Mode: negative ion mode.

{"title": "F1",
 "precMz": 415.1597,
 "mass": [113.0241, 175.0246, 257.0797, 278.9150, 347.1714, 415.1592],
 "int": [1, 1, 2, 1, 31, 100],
 "ann": ["C5H5O3-", "C6H7O6-", "", "", "", "C17H28NaO10- precursor"]}
ID: Likely formula C16H28O8 ([M-H+HCOONa]-, ion C17H28NaO10-). Another ion of the same compound would help confirm this. Confidence 0.76. Energy setting: 10.

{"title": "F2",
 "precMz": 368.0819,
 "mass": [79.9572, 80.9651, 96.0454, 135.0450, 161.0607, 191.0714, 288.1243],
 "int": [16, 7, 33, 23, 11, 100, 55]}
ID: Mass differences fit SO3 to 288.1243. Candidate ion formulas, none certain: C16H18NO7S- 0.79. The first would be C16H19NO7S as [M-H]-. Assuming C16H18NO7S-: fragment formulas: 288.1243 C16H18NO4-, 191.0714 C11H11O3-, 161.0607 C10H9O2-, 135.0450 C8H7O2-, 96.0454 C5H6NO-, 80.9651 HO3S-. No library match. Energy setting: 40.

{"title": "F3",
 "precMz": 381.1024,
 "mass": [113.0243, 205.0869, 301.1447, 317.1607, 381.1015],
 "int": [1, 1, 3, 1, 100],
 "ann": ["C5H5O3-", "C12H13O3- (C6H8O4S lost)", "C18H21O4- (SO3 lost)", "", "C18H21O7S- precursor"]}
ID: Likely formula C18H22O7S ([M-H]-, ion C18H21O7S-). This scan alone may not settle the call. Confidence 0.92. Energy setting: 20.

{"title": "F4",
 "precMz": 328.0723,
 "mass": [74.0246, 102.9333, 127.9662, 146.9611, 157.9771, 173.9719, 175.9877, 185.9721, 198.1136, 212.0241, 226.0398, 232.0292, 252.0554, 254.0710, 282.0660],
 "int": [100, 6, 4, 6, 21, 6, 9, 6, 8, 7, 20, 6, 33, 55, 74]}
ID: Mass differences fit CH2O2 to 282.0660, C2H2O3 to 254.0710. Low-mass fragments fit 74.0246 C2H4NO2-. Commonly read as 74.0246 (glycinate), though other structures fit. Formula: undetermined. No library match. Energy setting: 40.

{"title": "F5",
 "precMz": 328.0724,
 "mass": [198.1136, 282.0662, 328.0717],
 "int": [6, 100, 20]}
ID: Mass differences fit CH2O2 to 282.0662. Formula: undetermined. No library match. Energy setting: 20.

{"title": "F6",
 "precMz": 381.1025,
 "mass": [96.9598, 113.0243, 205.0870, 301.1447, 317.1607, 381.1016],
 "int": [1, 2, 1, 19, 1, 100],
 "ann": ["HO4S-", "C5H5O3-", "C12H13O3- (C6H8O4S lost)", "C18H21O4- (SO3 lost)", "", "C18H21O7S- precursor"]}
ID: Likely formula C18H22O7S ([M-H]-, ion C18H21O7S-). This scan alone may not settle the call. Confidence 0.92. Energy setting: 25.

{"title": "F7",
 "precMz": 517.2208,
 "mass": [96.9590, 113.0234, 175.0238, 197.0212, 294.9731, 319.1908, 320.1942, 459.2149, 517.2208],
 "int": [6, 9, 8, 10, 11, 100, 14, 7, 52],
 "ann": ["", "C5H5O3-", "C6H7O6-", "C6H10ClO5-", "", "C19H27O4- (C6H11ClO5 lost)", "", "C23H36ClO7- (C2H2O2 lost)", "C25H38ClO9- precursor"]}
ID: Ion formula probably C25H38ClO9-. Confidence 0.62. Energy setting: 20.

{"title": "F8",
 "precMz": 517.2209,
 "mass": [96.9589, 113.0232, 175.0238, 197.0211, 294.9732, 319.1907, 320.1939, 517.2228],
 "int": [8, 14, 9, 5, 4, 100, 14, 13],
 "ann": ["", "C5H5O3-", "C6H7O6-", "C6H10ClO5-", "", "C19H27O4- (C6H11ClO5 lost)", "", "C25H38ClO9- precursor"]}
ID: Ion formula probably C25H38ClO9-. Confidence 0.62. Energy setting: 25.

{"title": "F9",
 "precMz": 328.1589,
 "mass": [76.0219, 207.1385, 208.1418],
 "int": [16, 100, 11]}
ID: Candidate ion formulas, none certain: C16H26NO4S- 0.69. The first would be C16H27NO4S as [M-H]-. Assuming C16H26NO4S-: peaks explained: 207.1385 C13H19O2-, 76.0219 C2H6NS-. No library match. Energy setting: 25.

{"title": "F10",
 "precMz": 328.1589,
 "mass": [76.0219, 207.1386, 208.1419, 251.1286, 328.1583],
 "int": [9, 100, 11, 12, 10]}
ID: Candidate ion formulas, none certain: C16H26NO4S- 0.64. The first would be C16H27NO4S as [M-H]-. Assuming C16H26NO4S-: fragment formulas: 251.1286 C14H19O4-, 207.1386 C13H19O2-, 76.0219 C2H6NS-. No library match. Energy setting: 20.

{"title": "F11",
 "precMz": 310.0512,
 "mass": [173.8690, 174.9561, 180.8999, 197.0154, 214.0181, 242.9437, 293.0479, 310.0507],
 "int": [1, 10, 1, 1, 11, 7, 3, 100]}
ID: Ion formula probably C12H12N3O5S-. Energy setting: 10.

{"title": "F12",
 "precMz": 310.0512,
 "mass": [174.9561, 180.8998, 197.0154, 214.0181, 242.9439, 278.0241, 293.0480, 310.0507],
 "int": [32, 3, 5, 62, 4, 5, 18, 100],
 "ann": ["", "", "", "C8H8NO4S- (C4H4N2O lost)", "", "C11H8N3O4S- (CH4O lost)", "C12H11N3O4S-•", "C12H12N3O5S- precursor"]}
ID: Ion formula probably C12H12N3O5S-. Likely class: Benzene and substituted derivatives. Confidence 0.74. Energy setting: 15.

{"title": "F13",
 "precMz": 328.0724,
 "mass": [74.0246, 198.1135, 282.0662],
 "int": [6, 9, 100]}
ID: Mass differences fit CH2O2 to 282.0662. Low-mass fragments fit 74.0246 C2H4NO2-. Formula: undetermined. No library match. Energy setting: 25.

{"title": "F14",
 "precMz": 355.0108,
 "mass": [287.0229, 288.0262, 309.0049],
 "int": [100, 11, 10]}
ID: Mass differences fit CH2O2 to 309.0049. Candidate ion formulas, none certain: C11H13Cl2N2O7- 0.33. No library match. Energy setting: 10.

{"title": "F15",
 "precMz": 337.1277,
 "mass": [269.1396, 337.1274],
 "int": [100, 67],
 "ann": ["C14H21O5- (CHNaO2 lost)", "C15H22NaO7- precursor"]}
ID: Likely formula C14H22O5 ([M-H+HCOONa]-, ion C15H22NaO7-). Another ion of the same compound would help confirm this. Confidence 0.81. Energy setting: 15.

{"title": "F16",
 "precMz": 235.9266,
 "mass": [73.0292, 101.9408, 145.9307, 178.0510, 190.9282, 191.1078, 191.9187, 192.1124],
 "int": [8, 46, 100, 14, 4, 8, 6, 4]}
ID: Likely inorganic or metal-containing ion. This scan alone may not settle the call. Confidence 0.78. Energy setting: 15.

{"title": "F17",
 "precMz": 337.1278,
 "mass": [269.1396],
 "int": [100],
 "ann": ["C14H21O5- (CHNaO2 lost)"]}
ID: Likely formula C14H22O5 ([M-H+HCOONa]-, ion C15H22NaO7-). Another ion of the same compound would help confirm this. Confidence 0.78. Energy setting: 25.

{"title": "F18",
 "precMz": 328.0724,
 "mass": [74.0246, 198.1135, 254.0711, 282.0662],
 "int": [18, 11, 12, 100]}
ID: Mass differences fit CH2O2 to 282.0662, C2H2O3 to 254.0711. Low-mass fragments fit 74.0246 C2H4NO2-. Commonly read as 74.0246 (glycinate), though other structures fit. Formula: undetermined. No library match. Energy setting: 30.

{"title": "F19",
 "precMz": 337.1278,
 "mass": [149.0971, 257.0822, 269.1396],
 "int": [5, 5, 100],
 "ann": ["C10H13O- (C5H9NaO6 lost)", "", "C14H21O5- (CHNaO2 lost)"]}
ID: Likely formula C14H22O5 ([M-H+HCOONa]-, ion C15H22NaO7-). Another ion of the same compound would help confirm this. Confidence 0.83. Energy setting: 30.

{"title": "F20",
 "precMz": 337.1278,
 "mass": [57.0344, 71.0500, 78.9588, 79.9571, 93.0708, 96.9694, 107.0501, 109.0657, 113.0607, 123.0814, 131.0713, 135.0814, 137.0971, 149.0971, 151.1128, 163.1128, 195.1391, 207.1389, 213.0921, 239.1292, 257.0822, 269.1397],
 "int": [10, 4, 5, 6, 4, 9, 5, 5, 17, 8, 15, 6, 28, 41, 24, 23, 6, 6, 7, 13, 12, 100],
 "ann": ["C3H5O-", "C4H7O-", "", "", "C7H9-", "", "C7H7O-", "C7H9O-", "C6H9O2-", "C8H11O-", "C6H11O3-", "C9H11O-", "C9H13O-", "C10H13O- (C5H9NaO6 lost)", "C10H15O- (C5H7NaO6 lost)", "C11H15O- (C4H7NaO6 lost)", "C12H19O2- (C3H3NaO5 lost)", "C13H19O2- (C2H3NaO5 lost)", "C14H13O2- (CH9NaO5 lost)", "C13H19O4- (C2H3NaO3 lost)", "", "C14H21O5- (CHNaO2 lost)"]}
ID: Likely formula C14H22O5 ([M-H+HCOONa]-, ion C15H22NaO7-). Another ion of the same compound would help confirm this. Confidence 0.73. Energy setting: 40.

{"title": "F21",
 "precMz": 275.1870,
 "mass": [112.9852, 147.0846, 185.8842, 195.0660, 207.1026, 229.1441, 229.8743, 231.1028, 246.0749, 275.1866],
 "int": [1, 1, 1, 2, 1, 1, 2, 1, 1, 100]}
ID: The ion is C14H27O5-. This scan alone may not settle the call. Energy setting: 15.

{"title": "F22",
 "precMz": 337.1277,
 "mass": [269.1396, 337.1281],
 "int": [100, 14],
 "ann": ["C14H21O5- (CHNaO2 lost)", "C15H22NaO7- precursor"]}
ID: Likely formula C14H22O5 ([M-H+HCOONa]-, ion C15H22NaO7-). Another ion of the same compound would help confirm this. Confidence 0.82. Energy setting: 20.

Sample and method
Species named by the depositors: Homo sapiens
Data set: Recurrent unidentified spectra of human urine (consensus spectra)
